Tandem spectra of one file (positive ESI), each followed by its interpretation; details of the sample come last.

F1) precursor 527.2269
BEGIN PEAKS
- Mz:95.049; I:1.000; label:C6H7O+
- Mz:201.091; I:0.315; label:C13H13O2+
- Mz:197.096; I:0.294; label:C14H13O+
- Mz:225.090; I:0.267; label:C15H13O2+
- Mz:485.217; I:0.209; label:C27H33O8+ (loss of C2H2O)
- Mz:81.070; I:0.208; label:C6H9+
- Mz:167.071; I:0.200; label:C9H11O3+
- Mz:67.054; I:0.187; label:C5H7+
- Mz:173.096; I:0.184; label:C12H13O+
- Mz:149.096; I:0.181; label:C10H13O+
- Mz:361.178; I:0.179; label:C24H25O3+
- Mz:407.184; I:0.175; label:C25H27O5+
- Mz:177.091; I:0.169; label:C11H13O2+
- Mz:205.086; I:0.168; label:C12H13O3+
- Mz:199.096; I:0.160; label:C10H15O4+
- Mz:213.091; I:0.159; label:C14H13O2+
- Mz:185.096; I:0.150; label:C13H13O+
- Mz:343.164; I:0.142
- Mz:183.081; I:0.139; label:C13H11O+
- Mz:467.208; I:0.136
- Mz:237.111; I:0.130; label:C13H17O4+
- Mz:425.196; I:0.126; label:C25H29O6+
- Mz:171.080; I:0.119; label:C12H11O+
- Mz:195.102; I:0.119; label:C11H15O3+
- Mz:231.101; I:0.115; label:C14H15O3+
- Mz:243.102; I:0.112; label:C15H15O3+
- Mz:389.175; I:0.107; label:C25H25O4+
- Mz:211.112; I:0.105; label:C15H15O+
- Mz:135.081; I:0.101; label:C9H11O+
- Mz:199.112; I:0.100; label:C14H15O+
- Mz:161.096; I:0.099; label:C11H13O+
- Mz:371.163; I:0.099
- Mz:211.075; I:0.094; label:C14H11O2+
- Mz:311.164; I:0.091; label:C20H23O3+
- Mz:149.059; I:0.086; label:C9H9O2+
- Mz:107.049; I:0.086; label:C7H7O+
END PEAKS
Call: Tentative composition C29H35O9+. RT 633 s.
Structure candidates for C29H34O9 [M+H]+, most likely first: Khayalenoid E, COC(=O)C(OC(C)=O)C1C(C)(C)C(=O)C2C=C3C4CC(=O)OC(c5ccoc5)C4(C)CCC3C1(C)C2=O (0.19); COC(=O)C(OC(C)=O)C1C(C)(C)C(=O)C2CC3=C4CC(=O)OC(c5ccoc5)C4(C)CCC3C1(C)C2=O (0.14); Swietmanin H, COC(=O)CC1C(C)(C)C(OC(C)=O)C2(O)C=C3C4=CC(=O)OC(c5ccoc5)C4(C)CCC3C1(C)C2=O (0.04); not listed (0.63)

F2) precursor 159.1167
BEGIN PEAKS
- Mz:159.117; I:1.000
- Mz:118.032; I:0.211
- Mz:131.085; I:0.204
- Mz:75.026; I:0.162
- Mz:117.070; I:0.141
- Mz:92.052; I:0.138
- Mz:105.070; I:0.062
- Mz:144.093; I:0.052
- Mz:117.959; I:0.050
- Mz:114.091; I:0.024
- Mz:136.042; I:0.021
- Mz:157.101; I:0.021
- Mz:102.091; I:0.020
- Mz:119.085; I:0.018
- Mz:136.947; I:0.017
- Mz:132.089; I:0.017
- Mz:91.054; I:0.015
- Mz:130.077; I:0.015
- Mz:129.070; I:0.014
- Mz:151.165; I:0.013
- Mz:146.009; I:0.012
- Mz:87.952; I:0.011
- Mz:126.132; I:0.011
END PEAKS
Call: Ion formula C12H15+; adduct and structure open. A better scan would help confirm this. RT 633 s.

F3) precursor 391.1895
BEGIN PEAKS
- Mz:149.023; I:1.000; label:C8H5O3+
- Mz:317.153; I:0.345; label:C22H21O2+ (loss of C3H6O2)
- Mz:303.175; I:0.276; label:C22H23O+ (loss of C3H4O3)
- Mz:391.189; I:0.271; label:C25H27O4+ precursor
- Mz:331.168; I:0.267; label:C23H23O2+ (loss of C2H4O2)
- Mz:95.049; I:0.213; label:C6H7O+
- Mz:279.137; I:0.185; label:C19H19O2+
- Mz:153.091; I:0.161; label:C9H13O2+
- Mz:289.122; I:0.158; label:C20H17O2+
- Mz:321.148; I:0.083; label:C21H21O3+ (loss of C4H6O)
- Mz:289.155; I:0.066
- Mz:235.112; I:0.059; label:C17H15O+
- Mz:165.091; I:0.059; label:C10H13O2+
- Mz:207.101; I:0.056; label:C12H15O3+
- Mz:107.085; I:0.048; label:C8H11+
- Mz:137.097; I:0.048; label:C9H13O+
- Mz:253.968; I:0.040
- Mz:105.867; I:0.036
- Mz:141.138; I:0.035
- Mz:88.957; I:0.033
- Mz:51.974; I:0.031
- Mz:54.045; I:0.030
END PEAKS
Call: Tentative composition C25H27O4+. RT 633 s.

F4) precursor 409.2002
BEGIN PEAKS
- Mz:225.127; I:1.000; label:C16H17O+
- Mz:253.122; I:0.892; label:C17H17O2+
- Mz:409.201; I:0.128; label:C25H29O5+ precursor
- Mz:95.049; I:0.114; label:C6H7O+
- Mz:127.075; I:0.110; label:C7H11O2+
- Mz:257.045; I:0.065
- Mz:281.116; I:0.057; label:C18H17O3+
- Mz:377.175; I:0.053; label:C24H25O4+ (loss of CH4O)
- Mz:149.096; I:0.051; label:C10H13O+
- Mz:253.147; I:0.051
- Mz:226.131; I:0.051
- Mz:254.126; I:0.050
- Mz:155.070; I:0.046; label:C8H11O3+
- Mz:135.080; I:0.041; label:C9H11O+
- Mz:137.097; I:0.033
- Mz:161.061; I:0.031
- Mz:235.113; I:0.031
- Mz:253.082; I:0.030
- Mz:183.079; I:0.030
- Mz:105.070; I:0.027
- Mz:116.026; I:0.024
- Mz:55.026; I:0.022
END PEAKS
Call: Likely formula C25H28O5 ([M+H]+, ion C25H29O5+). RT 634 s.
Structure candidates for C25H28O5 [M+H]+, most likely first: Cc1cc(CO)c(O)c(Cc2cc(C)cc(Cc3cc(C)cc(CO)c3O)c2O)c1 (0.35); Cc1cc(Cc2cc(C)c(O)c(CO)c2)c(O)c(Cc2cc(C)c(O)c(CO)c2)c1 (0.06); Cc1cc(Cc2cc(C)c(O)c(Cc3cc(C)c(O)c(CO)c3)c2)cc(CO)c1O (0.05); not listed (0.54)

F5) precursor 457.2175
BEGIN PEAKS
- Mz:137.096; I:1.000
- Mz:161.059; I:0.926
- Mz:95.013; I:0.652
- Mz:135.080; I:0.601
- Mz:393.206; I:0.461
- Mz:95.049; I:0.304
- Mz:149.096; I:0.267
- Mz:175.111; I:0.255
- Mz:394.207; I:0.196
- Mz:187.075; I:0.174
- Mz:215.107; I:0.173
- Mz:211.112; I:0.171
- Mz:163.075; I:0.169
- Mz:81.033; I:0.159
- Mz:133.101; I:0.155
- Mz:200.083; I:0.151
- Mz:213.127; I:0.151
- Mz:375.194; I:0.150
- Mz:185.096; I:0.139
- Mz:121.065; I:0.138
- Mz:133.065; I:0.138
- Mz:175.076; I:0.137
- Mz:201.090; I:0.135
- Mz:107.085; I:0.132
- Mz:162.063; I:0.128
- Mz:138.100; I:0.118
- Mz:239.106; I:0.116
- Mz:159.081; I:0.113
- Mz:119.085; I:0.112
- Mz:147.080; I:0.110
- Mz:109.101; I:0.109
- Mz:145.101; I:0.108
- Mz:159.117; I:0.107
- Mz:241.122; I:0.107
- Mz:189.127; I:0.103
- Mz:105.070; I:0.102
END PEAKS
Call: Tentative formulas, best first: C21H33N2O9+ 0.51. Under C21H33N2O9+: main product ions: 241.122 C16H17O2+, 239.106 C16H15O2+, 215.107 C14H15O2+, 213.127 C15H17O+, 211.112 C15H15O+, 201.090 C13H13O2+, 189.127 C13H17O+, 187.075 C12H11O2+, 185.096 C13H13O+, 175.111 C12H15O+, 175.076 C11H11O2+, 163.075 C10H11O2+, 161.059 C10H9O2+, 159.117 C12H15+, 159.081 C11H11O+, 149.096 C10H13O+, 147.080 C10H11O+, 145.101 C11H13+, 137.096 C9H13O+, 135.080 C9H11O+, 133.101 C10H13+, 133.065 C9H9O+, 121.065 C8H9O+, 119.085 C9H11+, 109.101 C8H13+, 107.085 C8H11+, 105.070 C8H9+, 95.049 C6H7O+, 95.013 C5H3O2+, 81.033 C5H5O+. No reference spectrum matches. RT 636 s.

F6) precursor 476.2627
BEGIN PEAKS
- Mz:191.106; I:1.000; label:C12H15O2+
- Mz:163.111; I:0.811; label:C11H15O+
- Mz:173.096; I:0.693; label:C12H13O+
- Mz:177.091; I:0.626; label:C11H13O2+
- Mz:251.127; I:0.493; label:C14H19O4+
- Mz:185.096; I:0.424; label:C13H13O+
- Mz:223.132; I:0.354; label:C13H19O3+
- Mz:149.096; I:0.340; label:C10H13O+
- Mz:201.091; I:0.330; label:C13H13O2+
- Mz:213.091; I:0.323; label:C14H13O2+
- Mz:423.216; I:0.252; label:C26H31O5+ (loss of 2 H2O + NH3)
- Mz:199.076; I:0.251; label:C13H11O2+
- Mz:171.080; I:0.228; label:C12H11O+
- Mz:121.101; I:0.222; label:C9H13+
- Mz:395.222; I:0.183; label:C25H31O4+ (loss of CH7NO3)
- Mz:349.177; I:0.171
- Mz:95.013; I:0.122; label:C5H3O2+
- Mz:219.101; I:0.121; label:C13H15O3+
- Mz:159.080; I:0.112; label:C11H11O+
- Mz:161.096; I:0.111; label:C11H13O+
- Mz:405.205; I:0.105; label:C26H29O4+ (loss of H9NO3)
- Mz:95.049; I:0.102; label:C6H7O+
- Mz:205.123; I:0.094; label:C13H17O2+
- Mz:135.080; I:0.093; label:C9H11O+
- Mz:135.116; I:0.093; label:C10H15+
- Mz:203.107; I:0.092; label:C13H15O2+
- Mz:147.080; I:0.090; label:C10H11O+
- Mz:197.096; I:0.086; label:C14H13O+
- Mz:253.158; I:0.086; label:C18H21O+
- Mz:303.173; I:0.082
- Mz:145.101; I:0.082; label:C11H13+
- Mz:215.106; I:0.081; label:C14H15O2+
- Mz:231.102; I:0.079
- Mz:367.190; I:0.075; label:C23H27O4+
- Mz:183.081; I:0.071; label:C13H11O+
- Mz:195.081; I:0.070; label:C14H11O+
END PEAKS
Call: Tentative composition C26H38NO7+. RT 637 s.

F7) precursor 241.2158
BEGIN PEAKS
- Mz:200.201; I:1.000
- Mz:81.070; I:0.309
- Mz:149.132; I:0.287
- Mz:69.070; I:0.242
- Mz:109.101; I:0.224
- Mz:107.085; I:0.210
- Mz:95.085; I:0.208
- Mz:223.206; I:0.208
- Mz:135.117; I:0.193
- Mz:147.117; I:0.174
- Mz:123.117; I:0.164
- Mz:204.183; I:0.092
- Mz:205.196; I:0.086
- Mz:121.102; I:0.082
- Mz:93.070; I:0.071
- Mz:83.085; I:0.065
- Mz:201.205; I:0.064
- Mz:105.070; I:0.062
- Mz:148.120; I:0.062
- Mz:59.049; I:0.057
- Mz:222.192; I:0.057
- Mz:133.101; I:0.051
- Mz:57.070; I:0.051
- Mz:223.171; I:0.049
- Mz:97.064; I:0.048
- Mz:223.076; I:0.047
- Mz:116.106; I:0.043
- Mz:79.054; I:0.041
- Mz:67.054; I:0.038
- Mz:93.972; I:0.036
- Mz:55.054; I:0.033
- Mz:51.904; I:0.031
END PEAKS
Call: Ion formula C15H29O2+; adduct and structure open. Some main peaks are unassigned, so the spectrum may be mixed. RT 637 s.

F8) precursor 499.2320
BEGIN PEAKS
- Mz:161.059; I:1.000; label:C10H9O2+
- Mz:95.012; I:0.356; label:C5H3O2+
- Mz:133.064; I:0.305; label:C9H9O+
- Mz:95.049; I:0.270; label:C6H7O+
- Mz:175.075; I:0.257; label:C11H11O2+
- Mz:135.116; I:0.199; label:C10H15+
- Mz:187.148; I:0.180; label:C14H19+
- Mz:205.049; I:0.177; label:C11H9O4+
- Mz:107.085; I:0.166; label:C8H11+
- Mz:105.070; I:0.164; label:C8H9+
- Mz:173.096; I:0.088; label:C12H13O+
- Mz:145.101; I:0.086; label:C11H13+
- Mz:133.101; I:0.085; label:C10H13+
- Mz:147.117; I:0.082; label:C11H15+
- Mz:209.097; I:0.080; label:C15H13O+
- Mz:67.054; I:0.074; label:C5H7+
- Mz:157.101; I:0.073; label:C12H13+
- Mz:219.065; I:0.070; label:C12H11O4+
- Mz:215.142; I:0.063; label:C15H19O+
- Mz:119.085; I:0.063; label:C9H11+
- Mz:81.070; I:0.063; label:C6H9+
- Mz:147.080; I:0.062; label:C10H11O+
- Mz:227.106; I:0.060; label:C15H15O2+
- Mz:173.132; I:0.059; label:C13H17+
- Mz:213.127; I:0.059; label:C15H17O+
- Mz:161.132; I:0.058; label:C12H17+
- Mz:95.085; I:0.058; label:C7H11+
- Mz:211.147; I:0.056; label:C16H19+
- Mz:161.096; I:0.055; label:C11H13O+
- Mz:197.096; I:0.054; label:C14H13O+
- Mz:215.107; I:0.054; label:C14H15O2+
- Mz:159.116; I:0.053; label:C12H15+
- Mz:472.944; I:0.052
- Mz:171.081; I:0.052; label:C12H11O+
- Mz:185.096; I:0.051; label:C13H13O+
- Mz:123.116; I:0.050; label:C9H15+
END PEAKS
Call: Tentatively 7Alpha-Obacunyl Acetate, CC(=O)OC1CC2C(C)(C)OC(=O)C=CC2(C)C2CCC3(C)C(c4ccoc4)OC(=O)C4OC43C12C or a related isomer (C28H34O8, [M+H]+). RT 638 s.
Structure candidates for C28H34O8 [M+H]+, most likely first: Epoxygedunin, CC(=O)OC1CC2C(C)(C)C(=O)C3OC3C2(C)C2CCC3(C)C(c4ccoc4)OC(=O)C4OC43C12C (0.20); 7Alpha-Obacunyl Acetate, CC(=O)OC1CC2C(C)(C)OC(=O)C=CC2(C)C2CCC3(C)C(c4ccoc4)OC(=O)C4OC43C12C (0.12); CC(=O)OC1CC(=O)C2(C)C(CC(=O)C3(C)C2CCC2(C)C(c4ccoc4)OC(=O)C4OC423)C1(C)C (0.08); not listed (0.60)

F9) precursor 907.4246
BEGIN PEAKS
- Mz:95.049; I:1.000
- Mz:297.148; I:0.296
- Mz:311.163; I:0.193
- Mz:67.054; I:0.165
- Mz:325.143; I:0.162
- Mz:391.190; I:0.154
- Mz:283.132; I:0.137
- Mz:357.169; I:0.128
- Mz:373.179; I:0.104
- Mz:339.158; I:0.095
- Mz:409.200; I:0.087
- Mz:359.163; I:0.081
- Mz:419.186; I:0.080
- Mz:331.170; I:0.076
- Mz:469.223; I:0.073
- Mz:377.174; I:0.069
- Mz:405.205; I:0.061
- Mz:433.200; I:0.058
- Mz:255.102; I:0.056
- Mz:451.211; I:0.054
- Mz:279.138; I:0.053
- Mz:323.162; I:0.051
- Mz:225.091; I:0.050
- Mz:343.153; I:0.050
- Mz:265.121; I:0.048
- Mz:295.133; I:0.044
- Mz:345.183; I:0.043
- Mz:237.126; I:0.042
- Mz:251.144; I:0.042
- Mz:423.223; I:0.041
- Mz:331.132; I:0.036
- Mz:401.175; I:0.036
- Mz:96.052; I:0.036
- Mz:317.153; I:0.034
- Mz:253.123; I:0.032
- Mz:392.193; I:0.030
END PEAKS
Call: Small ions: 95.049 C6H7O+, 67.054 C5H7+. No formula scored well. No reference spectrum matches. RT 638 s.

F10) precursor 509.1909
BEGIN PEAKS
- Mz:95.049; I:1.000; label:C6H7O+
- Mz:297.148; I:0.164; label:C19H21O3+
- Mz:67.054; I:0.132; label:C5H7+
- Mz:311.163; I:0.127; label:C20H23O3+
- Mz:325.142; I:0.099
- Mz:283.132; I:0.096; label:C18H19O3+
- Mz:391.189; I:0.087; label:C25H27O4+
- Mz:373.179; I:0.064; label:C25H25O3+
- Mz:339.158; I:0.064; label:C21H23O4+
- Mz:357.168; I:0.061; label:C21H25O5+
- Mz:225.091; I:0.060; label:C15H13O2+
- Mz:331.168; I:0.056; label:C23H23O2+
- Mz:359.162; I:0.052; label:C19H28KO4+
- Mz:265.122; I:0.043; label:C18H17O2+
- Mz:255.101; I:0.042; label:C16H15O3+
- Mz:251.142; I:0.038
- Mz:253.122; I:0.035
- Mz:323.163; I:0.033
- Mz:405.206; I:0.033
- Mz:409.201; I:0.031
- Mz:419.185; I:0.029
- Mz:345.184; I:0.028
- Mz:197.096; I:0.028
- Mz:317.153; I:0.027
- Mz:269.153; I:0.027
- Mz:331.130; I:0.026
- Mz:279.136; I:0.026
END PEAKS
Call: Tentative composition C27H34KO7+. Another ion of the same compound would help confirm this. RT 639 s.

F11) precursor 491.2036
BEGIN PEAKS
- Mz:95.049; I:1.000; label:C6H7O+
- Mz:96.052; I:0.330
- Mz:441.219; I:0.322
- Mz:81.033; I:0.172; label:C5H5O+
- Mz:151.075; I:0.143; label:C9H11O2+
- Mz:133.101; I:0.138; label:C10H13+
- Mz:67.054; I:0.119; label:C5H7+
- Mz:201.164; I:0.118; label:C15H21+
- Mz:381.194; I:0.115
- Mz:107.085; I:0.102; label:C8H11+
- Mz:119.085; I:0.071; label:C9H11+
- Mz:123.081; I:0.070; label:C8H11O+
- Mz:134.104; I:0.064
- Mz:335.193; I:0.064
- Mz:83.049; I:0.064; label:C5H7O+
- Mz:107.049; I:0.062; label:C7H7O+
- Mz:159.117; I:0.059; label:C12H15+
- Mz:377.202; I:0.059
- Mz:363.185; I:0.059
- Mz:152.079; I:0.059
- Mz:491.204; I:0.058; label:C27H32NaO7+ precursor
- Mz:95.085; I:0.057; label:C7H11+
- Mz:189.163; I:0.057; label:C14H21+
- Mz:442.219; I:0.055
- Mz:97.054; I:0.050
- Mz:93.070; I:0.050; label:C7H9+
- Mz:383.296; I:0.049
- Mz:271.162; I:0.047
- Mz:187.149; I:0.047
- Mz:395.214; I:0.046
- Mz:137.096; I:0.044; label:C9H13O+
- Mz:135.117; I:0.044; label:C10H15+
- Mz:109.064; I:0.042; label:C7H9O+
- Mz:147.117; I:0.042; label:C11H15+
- Mz:391.226; I:0.042
- Mz:179.107; I:0.041; label:C11H15O2+
END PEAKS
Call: Tentative composition C27H32NaO7+. Another ion of the same compound would help confirm this. RT 640 s.

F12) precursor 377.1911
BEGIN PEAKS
- Mz:107.049; I:1.000; label:C7H7O+
- Mz:179.106; I:0.489; label:C11H15O2+
- Mz:133.101; I:0.406; label:C10H13+
- Mz:75.026; I:0.342
- Mz:241.158; I:0.235
- Mz:79.054; I:0.202; label:C6H7+
- Mz:149.060; I:0.186; label:C9H9O2+
- Mz:118.032; I:0.101
- Mz:281.155; I:0.099
- Mz:256.210; I:0.095
- Mz:167.070; I:0.095; label:C9H11O3+
- Mz:161.096; I:0.093; label:C11H13O+
- Mz:239.143; I:0.083
- Mz:109.101; I:0.078; label:C8H13+
- Mz:283.170; I:0.076
- Mz:95.049; I:0.076; label:C6H7O+
- Mz:135.080; I:0.074; label:C9H11O+
- Mz:221.134; I:0.071
- Mz:223.112; I:0.070
- Mz:81.070; I:0.069; label:C6H9+
- Mz:199.112; I:0.069; label:C14H15O+
- Mz:151.111; I:0.068; label:C10H15O+
- Mz:105.070; I:0.061; label:C8H9+
- Mz:267.137; I:0.061
- Mz:285.145; I:0.061; label:C13H21N2O5+ (loss of C3H8O3)
- Mz:137.096; I:0.059; label:C9H13O+
- Mz:237.163; I:0.058
- Mz:235.151; I:0.052
- Mz:121.145; I:0.052
- Mz:209.045; I:0.051
- Mz:276.867; I:0.051
- Mz:227.106; I:0.051; label:C15H15O2+
- Mz:213.163; I:0.050
- Mz:198.103; I:0.050
- Mz:175.112; I:0.049; label:C12H15O+
- Mz:211.150; I:0.048
END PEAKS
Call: Tentative composition C16H29N2O8+. This spectrum alone may not be enough to confirm it. RT 640 s.

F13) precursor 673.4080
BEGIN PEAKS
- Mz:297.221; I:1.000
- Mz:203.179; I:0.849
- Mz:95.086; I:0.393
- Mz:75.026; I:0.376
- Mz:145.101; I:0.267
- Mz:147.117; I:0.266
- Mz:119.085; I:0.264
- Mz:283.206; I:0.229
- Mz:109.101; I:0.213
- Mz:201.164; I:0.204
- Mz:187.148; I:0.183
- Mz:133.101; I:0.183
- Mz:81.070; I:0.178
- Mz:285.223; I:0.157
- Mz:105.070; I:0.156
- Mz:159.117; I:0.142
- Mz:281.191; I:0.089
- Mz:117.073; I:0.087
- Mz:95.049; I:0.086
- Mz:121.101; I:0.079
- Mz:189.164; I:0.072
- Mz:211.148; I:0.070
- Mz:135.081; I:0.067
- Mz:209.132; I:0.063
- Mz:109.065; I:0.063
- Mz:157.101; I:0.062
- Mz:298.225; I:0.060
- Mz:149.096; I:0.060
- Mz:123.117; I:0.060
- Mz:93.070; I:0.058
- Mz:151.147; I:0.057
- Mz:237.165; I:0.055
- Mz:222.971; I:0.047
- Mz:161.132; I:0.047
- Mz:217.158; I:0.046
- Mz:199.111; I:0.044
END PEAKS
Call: Small ions: 159.117 C12H15+, 157.101 C12H13+, 151.147 C11H19+, 149.096 C10H13O+, 147.117 C11H15+, 145.101 C11H13+, 135.081 C9H11O+, 133.101 C10H13+, 123.117 C9H15+, 121.101 C9H13+, 119.085 C9H11+, 109.101 C8H13+, 109.065 C7H9O+, 105.070 C8H9+, 95.086 C7H11+, 95.049 C6H7O+, 93.070 C7H9+, 81.070 C6H9+. Tentative formulas, best first: C34H61N2O9S+ 0.18. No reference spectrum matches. RT 640 s.

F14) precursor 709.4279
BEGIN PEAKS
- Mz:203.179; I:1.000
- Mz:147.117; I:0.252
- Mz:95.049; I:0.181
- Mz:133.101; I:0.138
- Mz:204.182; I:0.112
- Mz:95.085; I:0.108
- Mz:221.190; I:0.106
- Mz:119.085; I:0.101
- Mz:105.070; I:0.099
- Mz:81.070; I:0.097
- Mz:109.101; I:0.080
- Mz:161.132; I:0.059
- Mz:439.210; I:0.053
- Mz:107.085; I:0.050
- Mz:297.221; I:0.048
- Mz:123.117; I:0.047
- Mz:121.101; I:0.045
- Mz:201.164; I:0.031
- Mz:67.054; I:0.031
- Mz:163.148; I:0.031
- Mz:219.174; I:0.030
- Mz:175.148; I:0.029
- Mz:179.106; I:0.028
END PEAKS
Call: Small ions: 161.132 C12H17+, 147.117 C11H15+, 133.101 C10H13+, 119.085 C9H11+, 109.101 C8H13+, 105.070 C8H9+, 95.085 C7H11+, 95.049 C6H7O+, 81.070 C6H9+. Tentative formulas, best first: C42H61O9+ 0.24; C40H62NaO9+ 0.23. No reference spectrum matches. RT 640 s.

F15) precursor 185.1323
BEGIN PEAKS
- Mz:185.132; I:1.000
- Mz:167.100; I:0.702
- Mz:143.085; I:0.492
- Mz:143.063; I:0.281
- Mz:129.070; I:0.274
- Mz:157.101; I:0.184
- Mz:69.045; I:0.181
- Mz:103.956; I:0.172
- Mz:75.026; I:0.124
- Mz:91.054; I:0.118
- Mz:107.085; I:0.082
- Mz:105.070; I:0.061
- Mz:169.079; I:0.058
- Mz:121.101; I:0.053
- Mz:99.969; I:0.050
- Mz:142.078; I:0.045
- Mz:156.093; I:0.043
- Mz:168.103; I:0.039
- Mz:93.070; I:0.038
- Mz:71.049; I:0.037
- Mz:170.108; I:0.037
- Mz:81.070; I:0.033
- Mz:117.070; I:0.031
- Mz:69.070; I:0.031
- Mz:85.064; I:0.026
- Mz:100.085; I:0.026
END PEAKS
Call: Ion formula C14H17+; adduct and structure open. May be an in-source fragment. RT 642 s.

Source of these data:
Listed for the study as a whole: Aspergillaceae sp., Meruliaceae sp.
Acquired on: Q Exactive Plus
Preparation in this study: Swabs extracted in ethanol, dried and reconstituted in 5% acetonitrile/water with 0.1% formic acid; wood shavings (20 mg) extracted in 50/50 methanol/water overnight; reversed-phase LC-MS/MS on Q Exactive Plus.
Extract: 50/50 methanol/water
Material: unwetted wood shavings
Dataset: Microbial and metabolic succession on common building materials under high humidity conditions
Keywords: metabolomics, built environment, wood
Repository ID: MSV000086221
